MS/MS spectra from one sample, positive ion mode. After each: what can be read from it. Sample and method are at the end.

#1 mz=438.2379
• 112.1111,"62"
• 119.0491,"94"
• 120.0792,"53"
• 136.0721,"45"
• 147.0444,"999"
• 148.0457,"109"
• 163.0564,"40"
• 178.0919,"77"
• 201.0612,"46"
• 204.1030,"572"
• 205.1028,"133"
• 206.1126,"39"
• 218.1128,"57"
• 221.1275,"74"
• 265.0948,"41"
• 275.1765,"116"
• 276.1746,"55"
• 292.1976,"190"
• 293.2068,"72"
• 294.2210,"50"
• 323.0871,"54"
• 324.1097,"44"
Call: Ion formula C25H32N3O4+; adduct and structure open. This scan alone may not settle the call. tR 3.7 min.

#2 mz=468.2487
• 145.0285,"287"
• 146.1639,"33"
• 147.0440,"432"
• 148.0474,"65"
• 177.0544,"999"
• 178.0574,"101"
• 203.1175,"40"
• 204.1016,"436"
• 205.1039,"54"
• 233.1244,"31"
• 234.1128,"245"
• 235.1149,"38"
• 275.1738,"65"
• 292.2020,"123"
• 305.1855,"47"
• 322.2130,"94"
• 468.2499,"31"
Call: [M+H]+ of C26H33N3O5; a weak lead is COc1cc(C=CC(=O)NCCCCN(CCCN)C(=O)C=Cc2ccc(O)cc2)ccc1O or something close to it. (p = 0.53). tR 3.8 min.
Assigned peaks: 468.2499 = C26H34N3O5+ (precursor); 322.2130 = C17H28N3O3+; 305.1855 = C17H25N2O3+; 292.2020 = C16H26N3O2+; 234.1128 = C13H16NO3+; 204.1016 = C12H14NO2+; 177.0544 = C10H9O3+; 147.0440 = C9H7O2+; 145.0285 = C9H5O2+
Structure candidates for C26H33N3O5 [M+H]+, most likely first: 0.12 COc1cc(C=CC(=O)NCCCCN(CCCN)C(=O)C=Cc2ccc(O)cc2)ccc1O; 0.11 COc1cc(C=CC(=O)NCCCCNCCCNC(=O)C=Cc2ccc(O)cc2)ccc1O; 0.10 COc1cc(C=CC(=O)N(CCCCN)CCCNC(=O)C=Cc2ccc(O)cc2)ccc1O; 0.05 COc1cc(C=CC(=O)NCCCNCCCCNC(=O)C=Cc2ccc(O)cc2)ccc1O; 0.62 not listed

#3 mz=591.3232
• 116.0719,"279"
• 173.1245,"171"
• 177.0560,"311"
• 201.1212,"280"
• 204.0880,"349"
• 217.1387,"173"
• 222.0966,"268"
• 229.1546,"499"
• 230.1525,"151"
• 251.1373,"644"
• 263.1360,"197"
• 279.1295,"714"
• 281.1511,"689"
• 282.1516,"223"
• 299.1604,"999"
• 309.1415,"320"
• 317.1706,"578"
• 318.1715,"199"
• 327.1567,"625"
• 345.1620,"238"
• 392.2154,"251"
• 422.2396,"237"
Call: Ion C26H47N4O11+, likely [M+H]+ of C26H46N4O11; structure open. (p = 0.71). tR 3.6 min.
Assigned peaks: 422.2396 = C19H36NO9+; 345.1620 = C10H25N4O9+; 317.1706 = C14H25N2O6+; 299.1604 = C14H23N2O5+; 281.1511 = C17H19N3O+•; 279.1295 = C9H19N4O6+; 230.1525 = C13H18N4+•; 229.1546 = C11H21N2O3+; 222.0966 = C8H16NO6+

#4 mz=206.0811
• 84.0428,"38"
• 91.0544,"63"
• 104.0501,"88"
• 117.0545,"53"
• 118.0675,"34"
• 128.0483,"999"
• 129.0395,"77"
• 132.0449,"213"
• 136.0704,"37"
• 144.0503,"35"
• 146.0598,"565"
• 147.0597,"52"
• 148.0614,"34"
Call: Best ion formula, uncertain: C11H12NO3+. The call may need more than this one scan. tR 3.8 min.

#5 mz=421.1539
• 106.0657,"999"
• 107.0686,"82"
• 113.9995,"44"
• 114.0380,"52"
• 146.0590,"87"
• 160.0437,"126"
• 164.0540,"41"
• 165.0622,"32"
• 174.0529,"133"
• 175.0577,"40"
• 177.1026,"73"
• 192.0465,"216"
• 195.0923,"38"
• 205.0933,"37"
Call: [M+H]+ of C19H24N4O5S; a weak lead is CC(N)C(=O)NC(C(=O)NC1C(=O)N2C1SC(C)(C)C2C(=O)O)c1ccccc1 or something close to it. (p = 0.59). tR 3.5 min.
Assigned peaks: 192.0465 = C8H8N4S+•; 177.1026 = C10H13N2O+; 114.0380 = C5H8NS+; 106.0657 = C7H8N+
Structure candidates for C19H24N4O5S [M+H]+, most likely first: 0.59 CC(N)C(=O)NC(C(=O)NC1C(=O)N2C1SC(C)(C)C2C(=O)O)c1ccccc1; 0.41 not listed

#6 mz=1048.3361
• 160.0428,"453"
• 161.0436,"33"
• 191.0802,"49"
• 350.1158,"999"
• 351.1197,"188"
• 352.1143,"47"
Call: [M+H]+ of C48H57N9O12S3; a weak lead is CC1(C)SC(C(NC(=O)C(N)c2ccccc2)C(=O)NC(C(=O)NC(C(=O)NC(C(=O)NC2C(=O)N3C2SC(C)(C)C3C(=O)O)c2ccccc2)C2NC(C(=O)O)C(C)(C)S2)c2ccccc2)NC1C(=O)O or something close to it. (p = 0.70). tR 3.6 min.
Assigned peaks: 160.0428 = C6H10NO2S+
Structure candidates for C48H57N9O12S3 [M+H]+, most likely first: 0.70 CC1(C)SC(C(NC(=O)C(N)c2ccccc2)C(=O)NC(C(=O)NC(C(=O)NC(C(=O)NC2C(=O)N3C2SC(C)(C)C3C(=O)O)c2ccccc2)C2NC(C(=O)O)C(C)(C)S2)c2ccccc2)NC1C(=O)O; 0.30 not listed

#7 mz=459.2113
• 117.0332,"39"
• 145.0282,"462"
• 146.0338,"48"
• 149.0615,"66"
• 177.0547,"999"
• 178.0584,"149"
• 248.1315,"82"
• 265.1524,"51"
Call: Best ion formula, uncertain: C24H31N2O7+. (p = 0.50). tR 3.8 min.
Assigned peaks: 177.0547 = C10H9O3+; 145.0282 = C9H5O2+

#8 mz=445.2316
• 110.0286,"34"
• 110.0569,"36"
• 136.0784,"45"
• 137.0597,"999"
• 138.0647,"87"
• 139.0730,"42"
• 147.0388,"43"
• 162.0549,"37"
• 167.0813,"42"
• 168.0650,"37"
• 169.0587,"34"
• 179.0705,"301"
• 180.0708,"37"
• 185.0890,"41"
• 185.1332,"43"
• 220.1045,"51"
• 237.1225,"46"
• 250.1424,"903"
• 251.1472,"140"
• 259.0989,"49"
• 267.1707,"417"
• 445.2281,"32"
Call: Tentatively JBIR-94, COc1cc(CCC(=O)NCCCCNC(=O)CCc2ccc(O)c(OC)c2)ccc1O (C24H32N2O6, [M+H]+). Class: Phenols. (p = 0.58). tR 3.9 min.
Assigned peaks: 445.2281 = C24H33N2O6+ (precursor); 267.1707 = C14H23N2O3+; 237.1225 = C12H17N2O3+; 185.1332 = C14H17+; 179.0705 = C10H11O3+; 167.0813 = C8H11N2O2+; 137.0597 = C8H9O2+
Structure candidates for C24H32N2O6 [M+H]+, most likely first: 0.58 JBIR-94, COc1cc(CCC(=O)NCCCCNC(=O)CCc2ccc(O)c(OC)c2)ccc1O; 0.03 COc1ccc(CCC(=O)NCCCCNC(=O)CCc2ccc(OC)c(O)c2)cc1O (in silico); 0.39 not listed

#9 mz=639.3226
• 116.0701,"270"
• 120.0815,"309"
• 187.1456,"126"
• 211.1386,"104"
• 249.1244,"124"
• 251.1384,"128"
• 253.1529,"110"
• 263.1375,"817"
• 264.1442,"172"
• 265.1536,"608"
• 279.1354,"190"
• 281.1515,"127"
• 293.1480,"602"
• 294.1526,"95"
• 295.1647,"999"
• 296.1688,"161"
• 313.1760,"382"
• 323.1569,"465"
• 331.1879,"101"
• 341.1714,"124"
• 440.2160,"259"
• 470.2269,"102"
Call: Best ion formula, uncertain: C30H47N4O11+. (p = 0.64). tR 3.5 min.
Assigned peaks: 470.2269 = C22H34N2O9+•; 440.2160 = C21H32N2O8+•; 341.1714 = C16H25N2O6+; 331.1879 = C18H25N3O3+•; 323.1569 = C11H23N4O7+; 313.1760 = C15H25N2O5+; 295.1647 = C15H23N2O4+; 281.1515 = C17H19N3O+•; 279.1354 = C17H17N3O+•; 265.1536 = C14H21N2O3+; 264.1442 = C11H22NO6+; 251.1384 = C13H19N2O3+; 120.0815 = C8H10N+; 116.0701 = C5H10NO2+
Structure candidates for C30H46N4O11 [M+H]+, most likely first: 0.14 CC(C)CC(NC(=O)C(NCC(=O)C(O)C(O)C(O)CO)C(C)O)C(=O)NC(Cc1ccccc1)C(=O)N1CCCC1C(=O)O (in silico); 0.86 not listed

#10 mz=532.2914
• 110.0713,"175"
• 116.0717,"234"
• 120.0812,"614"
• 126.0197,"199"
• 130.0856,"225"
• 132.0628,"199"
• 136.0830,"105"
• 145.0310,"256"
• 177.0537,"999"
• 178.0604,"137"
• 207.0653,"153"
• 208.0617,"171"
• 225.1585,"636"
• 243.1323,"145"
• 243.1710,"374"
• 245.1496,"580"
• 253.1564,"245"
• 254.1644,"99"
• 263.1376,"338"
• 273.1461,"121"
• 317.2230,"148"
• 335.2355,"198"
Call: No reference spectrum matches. No confident formula. By mass alone: 120.0812 C8H10N+, 110.0713 C5H8N3+. tR 3.9 min.

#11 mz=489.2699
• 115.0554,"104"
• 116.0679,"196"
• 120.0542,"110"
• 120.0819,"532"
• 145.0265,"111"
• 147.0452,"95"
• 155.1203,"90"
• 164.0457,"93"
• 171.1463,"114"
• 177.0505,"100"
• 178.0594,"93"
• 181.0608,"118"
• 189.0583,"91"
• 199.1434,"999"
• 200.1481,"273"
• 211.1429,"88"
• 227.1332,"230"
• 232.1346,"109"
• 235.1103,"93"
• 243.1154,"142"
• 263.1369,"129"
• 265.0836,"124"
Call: Best ion formula, uncertain: C25H37N4O6+. tR 3.6 min.

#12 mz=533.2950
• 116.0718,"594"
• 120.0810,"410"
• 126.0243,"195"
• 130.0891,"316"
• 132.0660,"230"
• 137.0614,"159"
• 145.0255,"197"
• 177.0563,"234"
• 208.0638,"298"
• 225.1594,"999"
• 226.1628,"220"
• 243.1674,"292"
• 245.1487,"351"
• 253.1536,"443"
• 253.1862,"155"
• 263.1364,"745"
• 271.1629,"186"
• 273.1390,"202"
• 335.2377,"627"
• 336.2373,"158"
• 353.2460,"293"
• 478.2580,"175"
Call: Best ion formula, uncertain: C27H41N4O7+. This scan alone may not settle the call. (p = 0.72). tR 3.9 min.
Assigned peaks: 478.2580 = C27H34N4O4+•; 336.2373 = C16H34NO6+; 335.2377 = C24H31O+; 273.1390 = C19H17N2+; 253.1862 = C9H25N4O4+; 253.1536 = C13H21N2O3+; 245.1487 = C11H21N2O4+; 225.1594 = C12H21N2O2+; 208.0638 = C13H8N2O+•; 177.0563 = C13H7N+•; 132.0660 = C5H10NO3+; 120.0810 = C8H10N+

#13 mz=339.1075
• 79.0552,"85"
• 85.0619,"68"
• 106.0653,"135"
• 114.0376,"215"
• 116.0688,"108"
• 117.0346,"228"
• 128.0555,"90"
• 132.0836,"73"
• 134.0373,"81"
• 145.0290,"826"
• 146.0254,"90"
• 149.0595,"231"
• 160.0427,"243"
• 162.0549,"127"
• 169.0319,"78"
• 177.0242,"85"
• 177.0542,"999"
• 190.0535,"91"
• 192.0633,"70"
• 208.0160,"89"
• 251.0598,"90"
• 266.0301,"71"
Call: Ion C16H19O8+, likely [M+H]+ of C16H18O8; structure open. Class: Cinnamic acids and derivatives. (p = 0.72). tR 3.6 min.
Assigned peaks: 177.0542 = C10H9O3+; 149.0595 = C9H9O2+; 145.0290 = C9H5O2+

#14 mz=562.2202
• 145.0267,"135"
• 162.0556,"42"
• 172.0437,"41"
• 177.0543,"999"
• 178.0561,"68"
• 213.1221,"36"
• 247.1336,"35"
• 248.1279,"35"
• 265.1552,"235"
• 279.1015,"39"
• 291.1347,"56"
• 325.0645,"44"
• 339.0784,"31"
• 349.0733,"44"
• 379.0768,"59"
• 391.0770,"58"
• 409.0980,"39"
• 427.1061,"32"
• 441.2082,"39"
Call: Ion C27H36N3O8S+, likely [M+H]+ of C27H35N3O8S; structure open. Class: Cinnamic acids and derivatives. (p = 0.82). tR 3.5 min.
Assigned peaks: 349.0733 = C17H17O6S+; 325.0645 = C17H13N2O3S+; 291.1347 = C15H19N2O4+; 265.1552 = C14H21N2O3+; 177.0543 = C10H9O3+; 162.0556 = C9H8NO2+
Structure candidates for C27H35N3O8S [M+H]+, most likely first: 0.17 COc1cc(C=CC(=O)NCCCCNC(=O)CC(SCC(N)C(=O)O)c2ccc(O)c(OC)c2)ccc1O (in silico); 0.83 not listed

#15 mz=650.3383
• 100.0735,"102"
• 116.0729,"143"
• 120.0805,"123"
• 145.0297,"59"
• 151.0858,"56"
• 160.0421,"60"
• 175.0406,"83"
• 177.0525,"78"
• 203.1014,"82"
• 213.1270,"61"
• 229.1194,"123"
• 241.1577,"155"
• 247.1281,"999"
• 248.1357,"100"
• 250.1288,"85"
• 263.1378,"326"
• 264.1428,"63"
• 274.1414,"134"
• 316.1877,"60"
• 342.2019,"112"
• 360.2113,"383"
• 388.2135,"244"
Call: Ion C31H48N5O10+, likely [M+H]+ of C31H47N5O10; structure open. (p = 0.76). tR 3.8 min.
Assigned peaks: 360.2113 = C16H30N3O6+; 342.2019 = C16H28N3O5+; 248.1357 = C8H18N5O4+; 247.1281 = C10H19N2O5+; 241.1577 = C17H21O+; 213.1270 = C15H17O+; 151.0858 = C8H11N2O+; 120.0805 = C8H10N+

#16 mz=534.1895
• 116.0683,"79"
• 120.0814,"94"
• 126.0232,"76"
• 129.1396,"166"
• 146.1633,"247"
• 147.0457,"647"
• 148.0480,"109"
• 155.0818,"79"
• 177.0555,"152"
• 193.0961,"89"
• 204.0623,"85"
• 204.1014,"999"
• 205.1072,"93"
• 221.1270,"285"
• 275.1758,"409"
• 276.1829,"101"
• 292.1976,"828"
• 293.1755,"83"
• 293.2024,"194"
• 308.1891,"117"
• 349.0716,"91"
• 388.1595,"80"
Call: Ion C25H32N3O8S+, likely [M+H]+ of C25H31N3O8S; structure open. (p = 0.86). tR 3.5 min.
Assigned peaks: 293.1755 = C17H25O4+; 292.1976 = C17H28N2S+•; 276.1829 = C16H24N2O2+•; 275.1758 = C16H23N2O2+; 204.1014 = C12H14NO2+; 193.0961 = C10H13N2O2+; 155.0818 = C7H11N2O2+; 120.0814 = C8H10N+
Structure candidates for C25H31N3O8S [M+H]+, most likely first: 0.12 O=C(C=Cc1ccc(O)cc1)NCCCCNCCCNC(=O)C=Cc1ccc(O)c(OS(=O)(=O)O)c1 (in silico); 0.05 O=C(C=Cc1ccc(O)cc1)NCCCCNCCCNC(=O)C=Cc1ccc(OS(=O)(=O)O)c(O)c1 (in silico); 0.83 not listed

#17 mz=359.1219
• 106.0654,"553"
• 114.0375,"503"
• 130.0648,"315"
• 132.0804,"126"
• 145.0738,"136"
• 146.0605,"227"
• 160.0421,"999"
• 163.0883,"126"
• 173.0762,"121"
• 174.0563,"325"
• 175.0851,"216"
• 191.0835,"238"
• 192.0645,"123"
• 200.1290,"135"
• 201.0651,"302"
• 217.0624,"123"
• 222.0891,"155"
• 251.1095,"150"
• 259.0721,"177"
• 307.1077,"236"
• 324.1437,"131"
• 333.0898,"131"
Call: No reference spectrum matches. No confident formula. By mass alone: 132.0804 C9H10N+, 130.0648 C9H8N+, 106.0654 C7H8N+. tR 4.0 min.

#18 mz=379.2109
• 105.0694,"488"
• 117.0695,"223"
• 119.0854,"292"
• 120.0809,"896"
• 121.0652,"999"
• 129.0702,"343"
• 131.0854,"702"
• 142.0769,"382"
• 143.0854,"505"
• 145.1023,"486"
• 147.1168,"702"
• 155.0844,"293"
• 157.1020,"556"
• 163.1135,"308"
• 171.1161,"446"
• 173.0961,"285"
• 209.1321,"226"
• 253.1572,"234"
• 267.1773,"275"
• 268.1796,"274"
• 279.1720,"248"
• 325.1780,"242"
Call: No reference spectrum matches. No confident formula. By mass alone: 171.1161 C13H15+, 147.1168 C11H15+, 143.0854 C11H11+, 131.0854 C10H11+, 129.0702 C10H9+, 121.0652 C8H9O+, 120.0809 C8H10N+, 119.0854 C9H11+, 117.0695 C9H9+, 105.0694 C8H9+. tR 3.9 min.

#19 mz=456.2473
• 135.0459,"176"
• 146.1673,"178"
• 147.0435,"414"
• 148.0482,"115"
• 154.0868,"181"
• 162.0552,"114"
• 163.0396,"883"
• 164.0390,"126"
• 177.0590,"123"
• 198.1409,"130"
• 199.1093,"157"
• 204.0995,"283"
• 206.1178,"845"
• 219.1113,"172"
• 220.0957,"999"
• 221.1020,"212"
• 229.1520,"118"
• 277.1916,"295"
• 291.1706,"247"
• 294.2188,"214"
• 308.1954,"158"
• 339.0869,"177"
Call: Best ion formula, uncertain: C25H34N3O5+. (p = 0.69). tR 3.5 min.
Assigned peaks: 308.1954 = C16H26N3O3+; 294.2188 = C18H30O3+•; 291.1706 = C16H23N2O3+; 277.1916 = C16H25N2O2+; 206.1178 = C12H16NO2+; 199.1093 = C12H13N3+•; 198.1409 = C15H18+•; 163.0396 = C9H7O3+; 162.0552 = C9H8NO2+; 154.0868 = C8H12NO2+; 147.0435 = C9H7O2+

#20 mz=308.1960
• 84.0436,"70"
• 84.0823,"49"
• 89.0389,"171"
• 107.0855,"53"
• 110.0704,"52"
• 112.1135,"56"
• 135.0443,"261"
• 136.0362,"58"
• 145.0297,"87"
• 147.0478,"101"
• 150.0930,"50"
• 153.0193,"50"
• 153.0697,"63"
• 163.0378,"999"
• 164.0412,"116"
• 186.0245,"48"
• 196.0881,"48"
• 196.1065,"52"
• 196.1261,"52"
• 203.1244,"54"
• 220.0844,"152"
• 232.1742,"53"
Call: Ion C16H26N3O3+, likely [M+H]+ of C16H25N3O3; structure open. (p = 0.81). tR 3.6 min.
Assigned peaks: 220.0844 = C11H12N2O3+•; 163.0378 = C7H5N3O2+•; 153.0697 = C12H9+; 135.0443 = C8H7O2+; 110.0704 = C5H8N3+; 107.0855 = C8H11+; 89.0389 = C7H5+; 84.0436 = C4H6NO+
Structure candidates for C16H25N3O3 [M+H]+, most likely first: 0.25 N-caffeoylspermidine, NCCCCNCCCNC(=O)C=Cc1ccc(O)c(O)c1; 0.08 NCCCNCCCCNC(=O)C=Cc1ccc(O)c(O)c1 (in silico); 0.67 not listed

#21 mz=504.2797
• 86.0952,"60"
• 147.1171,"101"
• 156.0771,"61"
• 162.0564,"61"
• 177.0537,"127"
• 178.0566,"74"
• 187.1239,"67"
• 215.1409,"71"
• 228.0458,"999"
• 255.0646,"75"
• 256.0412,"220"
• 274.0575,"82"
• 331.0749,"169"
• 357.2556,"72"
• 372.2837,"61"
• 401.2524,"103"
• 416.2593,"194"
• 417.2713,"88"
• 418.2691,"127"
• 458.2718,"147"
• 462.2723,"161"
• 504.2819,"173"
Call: Best ion formula, uncertain: C24H42NO10+. The call may need more than this one scan. tR 3.9 min.

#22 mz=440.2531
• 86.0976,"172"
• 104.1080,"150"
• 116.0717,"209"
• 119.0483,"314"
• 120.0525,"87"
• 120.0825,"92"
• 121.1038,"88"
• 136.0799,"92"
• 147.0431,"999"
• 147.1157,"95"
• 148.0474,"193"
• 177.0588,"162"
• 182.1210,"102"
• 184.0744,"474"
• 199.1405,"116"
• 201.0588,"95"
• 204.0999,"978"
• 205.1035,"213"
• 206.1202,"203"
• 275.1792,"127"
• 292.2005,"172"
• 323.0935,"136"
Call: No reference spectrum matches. No confident formula. tR 3.6 min.

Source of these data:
Organism or sample type: Mus musculus
Mass spectrometer: maXis
Preparation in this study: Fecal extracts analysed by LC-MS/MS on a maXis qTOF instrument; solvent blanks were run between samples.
Run details: treatment: antibiotics (ampicillin, vancomycin, neomycin, metronidazole) and bile acid gavage; material: feces; time: week 2, t=0; method: maXis qTOF, LC-MS/MS
Data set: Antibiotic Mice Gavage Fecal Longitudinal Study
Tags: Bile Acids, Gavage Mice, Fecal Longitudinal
